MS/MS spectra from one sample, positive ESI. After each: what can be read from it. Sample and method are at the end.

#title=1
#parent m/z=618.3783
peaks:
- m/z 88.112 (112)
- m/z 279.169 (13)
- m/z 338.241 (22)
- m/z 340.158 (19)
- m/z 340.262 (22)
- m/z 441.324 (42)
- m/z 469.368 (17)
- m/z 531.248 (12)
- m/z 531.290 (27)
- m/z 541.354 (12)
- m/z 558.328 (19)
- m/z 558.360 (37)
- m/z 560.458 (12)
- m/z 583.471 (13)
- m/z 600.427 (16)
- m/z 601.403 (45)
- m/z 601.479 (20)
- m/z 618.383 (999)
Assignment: Mass differences fit C2H4O2 to 558.360. Small ions: 88.112 C5H14N+. No formula scored well. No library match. Eluted at 217 s.

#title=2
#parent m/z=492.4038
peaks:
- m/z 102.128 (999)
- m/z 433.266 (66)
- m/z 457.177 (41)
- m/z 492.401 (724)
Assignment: Small ions: 102.128 C6H16N+. Ranked ion formulas (unconfirmed): C30H54NO4+ (score 0.59, explains 41%). If right, neutral C30H53NO4, [M+H]+. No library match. Eluted at 208 s.

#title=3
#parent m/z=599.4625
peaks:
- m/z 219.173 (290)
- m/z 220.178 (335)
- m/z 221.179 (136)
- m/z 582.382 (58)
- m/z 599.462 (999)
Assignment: Ion formula probably C36H64NaO5+. Another ion of the same compound would help confirm this. Eluted at 194 s.

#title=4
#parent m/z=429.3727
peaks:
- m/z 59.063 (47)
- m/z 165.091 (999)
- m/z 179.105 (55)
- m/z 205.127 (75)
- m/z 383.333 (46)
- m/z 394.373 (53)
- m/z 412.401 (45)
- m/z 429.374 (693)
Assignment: Ranked ion formulas (unconfirmed): C29H49O2+ (score 0.64, explains 38%). If C29H49O2+: main product ions: 383.333 C27H43O+, 165.091 C10H13O2+. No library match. Eluted at 221 s.

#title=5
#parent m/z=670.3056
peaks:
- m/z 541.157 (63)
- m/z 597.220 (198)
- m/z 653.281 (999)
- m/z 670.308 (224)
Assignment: Mass differences fit NH3 to 653.281. Ranked ion formulas (unconfirmed): C32H48NO14+ (score 0.58, explains 87%). If right, neutral C32H44O14, [M+NH4]+. If C32H48NO14+: main product ions: 653.281 C32H45O14+, 597.220 C28H37O14+, 541.157 C24H29O14+. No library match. Eluted at 222 s.

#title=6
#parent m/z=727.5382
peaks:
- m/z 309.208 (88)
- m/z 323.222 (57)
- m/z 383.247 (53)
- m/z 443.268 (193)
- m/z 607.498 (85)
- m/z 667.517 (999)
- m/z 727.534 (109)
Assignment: Mass differences fit C2H4O2 to 667.517. Ranked ion formulas (unconfirmed): C40H76N2O7P+ (score 0.27, explains 100%). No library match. Eluted at 197 s.

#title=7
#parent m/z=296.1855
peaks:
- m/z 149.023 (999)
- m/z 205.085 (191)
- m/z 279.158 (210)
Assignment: Likely Dibutyl phthalate, CCCCOC(=O)c1ccccc1C(=O)OCCCC or a close isomer (C16H22O4, [M+NH4]+). Likely class: Benzene and substituted derivatives. Eluted at 200 s.
Peak formulas, by exact mass: 149.023 C8H5O3+; 279.158 C16H23O4+
Candidates for C16H22O4 [M+NH4]+, with the chance of each: Dibutyl phthalate, CCCCOC(=O)c1ccccc1C(=O)OCCCC 45%; Diisobutyl phthalate, CC(C)COC(=O)c1ccccc1C(=O)OCC(C)C 3%; other 52%

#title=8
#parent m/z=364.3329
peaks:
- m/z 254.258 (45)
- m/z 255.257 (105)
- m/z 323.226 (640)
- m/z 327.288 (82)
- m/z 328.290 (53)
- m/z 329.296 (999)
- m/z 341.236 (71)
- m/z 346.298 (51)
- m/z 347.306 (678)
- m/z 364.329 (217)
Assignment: Mass differences fit NH3 to 347.306, H2O + NH3 to 329.296. No formula scored well. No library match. Eluted at 196 s.

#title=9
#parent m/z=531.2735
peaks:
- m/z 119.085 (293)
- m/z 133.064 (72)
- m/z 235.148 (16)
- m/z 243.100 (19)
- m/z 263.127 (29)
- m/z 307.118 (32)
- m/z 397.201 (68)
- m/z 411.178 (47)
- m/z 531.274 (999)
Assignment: Ranked ion formulas (unconfirmed): C33H39O6+ (score 0.58, explains 94%); C25H43N2O8S+ (score 0.12, explains 100%); C26H44O9P+ (score 0.12, explains 100%). If C33H39O6+: peaks explained: 411.178 C24H27O6+, 397.201 C24H29O5+, 307.118 C16H19O6+, 263.127 C15H19O4+, 235.148 C18H19+, 133.064 C9H9O+, 119.085 C9H11+. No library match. Eluted at 215 s.

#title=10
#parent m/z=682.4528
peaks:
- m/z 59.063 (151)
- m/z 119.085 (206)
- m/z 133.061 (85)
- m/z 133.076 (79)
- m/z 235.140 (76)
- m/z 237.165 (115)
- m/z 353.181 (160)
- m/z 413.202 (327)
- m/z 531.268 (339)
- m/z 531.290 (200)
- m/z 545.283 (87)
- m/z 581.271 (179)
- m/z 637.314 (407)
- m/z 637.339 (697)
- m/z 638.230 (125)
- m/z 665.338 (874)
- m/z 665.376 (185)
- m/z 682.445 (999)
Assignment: Small ions: 133.076 C8H9N2+, 119.085 C9H11+. No formula scored well. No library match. Eluted at 209 s.

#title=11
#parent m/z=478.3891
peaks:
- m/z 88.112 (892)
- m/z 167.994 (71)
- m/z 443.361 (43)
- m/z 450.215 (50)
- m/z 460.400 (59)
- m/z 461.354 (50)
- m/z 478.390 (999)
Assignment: The ion is C29H52NO4+. A better scan would help confirm this. Eluted at 189 s.
Peak formulas, by exact mass: 88.112 C5H14N+; 478.390 C29H52NO4+ precursor

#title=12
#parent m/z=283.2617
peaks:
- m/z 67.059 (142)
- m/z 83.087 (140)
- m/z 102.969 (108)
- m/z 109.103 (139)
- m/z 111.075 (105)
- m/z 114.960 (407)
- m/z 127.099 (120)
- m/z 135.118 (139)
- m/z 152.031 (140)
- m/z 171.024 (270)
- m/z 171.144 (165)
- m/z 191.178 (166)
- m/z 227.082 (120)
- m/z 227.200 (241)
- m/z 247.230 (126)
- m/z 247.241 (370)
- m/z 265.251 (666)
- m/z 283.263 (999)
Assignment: The ion is C18H35O2+. Eluted at 187 s.

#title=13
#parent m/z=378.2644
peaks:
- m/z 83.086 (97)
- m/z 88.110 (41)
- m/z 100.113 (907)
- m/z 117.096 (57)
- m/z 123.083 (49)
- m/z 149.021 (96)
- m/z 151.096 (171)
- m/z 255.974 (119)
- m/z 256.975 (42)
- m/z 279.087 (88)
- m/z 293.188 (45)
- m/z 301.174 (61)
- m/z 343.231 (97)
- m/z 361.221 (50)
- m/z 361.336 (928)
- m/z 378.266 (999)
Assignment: Small ions: 100.113 C6H14N+, 83.086 C6H11+. No formula scored well. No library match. Eluted at 200 s.

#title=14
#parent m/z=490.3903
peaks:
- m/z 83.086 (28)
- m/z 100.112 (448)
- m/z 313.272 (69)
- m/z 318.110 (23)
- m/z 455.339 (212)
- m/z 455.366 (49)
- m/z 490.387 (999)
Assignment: C30H52NO4+; most likely C30H51NO4 as [M+H]+. No structure assigned. Eluted at 208 s.
Peak formulas, by exact mass: 83.086 C6H11+; 100.112 C6H14N+; 313.272 C19H37O3+; 490.387 C30H52NO4+ precursor

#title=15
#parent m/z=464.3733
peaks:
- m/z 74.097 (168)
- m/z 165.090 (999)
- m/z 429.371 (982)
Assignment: Ion formula probably C28H50NO4+. Likely class: Steroids and steroid derivatives. A better scan would help confirm this. Eluted at 218 s.
Peak formulas, by exact mass: 74.097 C4H12N+; 165.090 C10H13O2+

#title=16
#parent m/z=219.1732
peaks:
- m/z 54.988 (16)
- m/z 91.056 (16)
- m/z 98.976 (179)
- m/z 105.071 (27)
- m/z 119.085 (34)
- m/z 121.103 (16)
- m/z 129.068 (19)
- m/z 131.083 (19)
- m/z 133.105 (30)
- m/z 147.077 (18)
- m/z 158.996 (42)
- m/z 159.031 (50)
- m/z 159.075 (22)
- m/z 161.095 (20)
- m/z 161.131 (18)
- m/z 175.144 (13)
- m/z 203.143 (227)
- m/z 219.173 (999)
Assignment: Small ions: 119.085 C9H11+, 105.071 C8H9+. No formula scored well. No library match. Eluted at 195 s.

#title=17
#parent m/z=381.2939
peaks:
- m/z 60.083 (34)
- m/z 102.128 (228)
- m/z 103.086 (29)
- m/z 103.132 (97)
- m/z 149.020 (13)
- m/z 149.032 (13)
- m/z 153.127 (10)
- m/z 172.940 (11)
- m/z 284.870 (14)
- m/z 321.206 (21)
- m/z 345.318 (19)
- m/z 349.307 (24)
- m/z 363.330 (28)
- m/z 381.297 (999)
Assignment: Small ions: 103.086 C4H11N2O+, 102.128 C6H16N+. No formula scored well. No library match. Eluted at 187 s.

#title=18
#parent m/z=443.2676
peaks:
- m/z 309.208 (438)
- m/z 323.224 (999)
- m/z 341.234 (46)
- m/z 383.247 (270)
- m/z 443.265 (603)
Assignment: Mass differences fit C2H4O2 to 383.247. Ranked ion formulas (unconfirmed): C29H35N2O2+ (score 0.25, explains 100%). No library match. Eluted at 193 s.

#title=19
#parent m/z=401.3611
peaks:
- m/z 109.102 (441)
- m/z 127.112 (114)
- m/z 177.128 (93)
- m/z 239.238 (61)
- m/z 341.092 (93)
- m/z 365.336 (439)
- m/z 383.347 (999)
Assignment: Ion formula probably C24H49O4+. Another ion of the same compound would help confirm this. Eluted at 221 s.

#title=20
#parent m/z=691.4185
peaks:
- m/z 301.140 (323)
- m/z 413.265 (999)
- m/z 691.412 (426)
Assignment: The ion is C40H60NaO8+. A better scan would help confirm this. Eluted at 209 s.
Peak formulas, by exact mass: 301.140 C16H22NaO4+; 413.265 C24H38NaO4+; 691.412 C40H60NaO8+ precursor

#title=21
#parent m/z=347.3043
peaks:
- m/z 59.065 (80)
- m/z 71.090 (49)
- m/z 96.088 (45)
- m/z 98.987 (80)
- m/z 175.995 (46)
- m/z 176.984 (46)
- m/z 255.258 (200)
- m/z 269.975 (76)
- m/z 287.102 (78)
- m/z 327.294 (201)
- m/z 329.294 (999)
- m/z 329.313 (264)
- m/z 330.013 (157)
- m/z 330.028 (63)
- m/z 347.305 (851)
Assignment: Mass differences fit H2O to 329.294. Ranked ion formulas (unconfirmed): C22H39N2O+ (score 0.73, explains 16%). If right, neutral C22H38N2O, [M+H]+. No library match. Eluted at 195 s.

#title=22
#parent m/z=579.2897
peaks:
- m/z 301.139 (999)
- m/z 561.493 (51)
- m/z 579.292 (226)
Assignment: Ion formula probably C32H44NaO8+. A better scan would help confirm this. Eluted at 186 s.

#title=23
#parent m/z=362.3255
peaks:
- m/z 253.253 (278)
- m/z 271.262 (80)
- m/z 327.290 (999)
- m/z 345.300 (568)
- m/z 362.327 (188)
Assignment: Likely the lipid MG 17:0 (C20H40O4, [M+NH4]+). Eluted at 190 s.
Peak formulas, by exact mass: 253.253 C17H33O+; 271.262 C17H35O2+; 327.290 C20H39O3+; 345.300 C20H41O4+; 362.327 C20H44NO4+ precursor

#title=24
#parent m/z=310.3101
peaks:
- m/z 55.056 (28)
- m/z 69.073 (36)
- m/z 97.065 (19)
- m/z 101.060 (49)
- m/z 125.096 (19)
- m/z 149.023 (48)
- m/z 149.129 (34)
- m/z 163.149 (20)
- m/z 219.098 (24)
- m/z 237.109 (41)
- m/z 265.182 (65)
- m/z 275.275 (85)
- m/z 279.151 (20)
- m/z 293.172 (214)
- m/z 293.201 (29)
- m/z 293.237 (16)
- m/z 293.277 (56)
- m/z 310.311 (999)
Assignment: Ion formula probably C20H40NO+. Eluted at 221 s.

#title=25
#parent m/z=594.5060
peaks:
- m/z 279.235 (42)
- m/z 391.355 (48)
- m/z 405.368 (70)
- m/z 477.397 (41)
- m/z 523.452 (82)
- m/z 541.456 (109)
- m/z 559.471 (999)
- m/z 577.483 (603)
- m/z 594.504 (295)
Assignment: C36H68NO5+; most likely C36H64O5 as [M+NH4]+. No structure assigned. Eluted at 189 s.
Peak formulas, by exact mass: 391.355 C26H47O2+; 523.452 C36H59O2+; 559.471 C36H63O4+; 577.483 C36H65O5+; 594.504 C36H68NO5+ precursor

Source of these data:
Organism or sample type: Homo sapiens
This injection: clinical group: fatty liver disease (NAFLD); method: positive mode QTOF; material: serum; treatment: subcutaneous leptin; time: 1 month
Dataset: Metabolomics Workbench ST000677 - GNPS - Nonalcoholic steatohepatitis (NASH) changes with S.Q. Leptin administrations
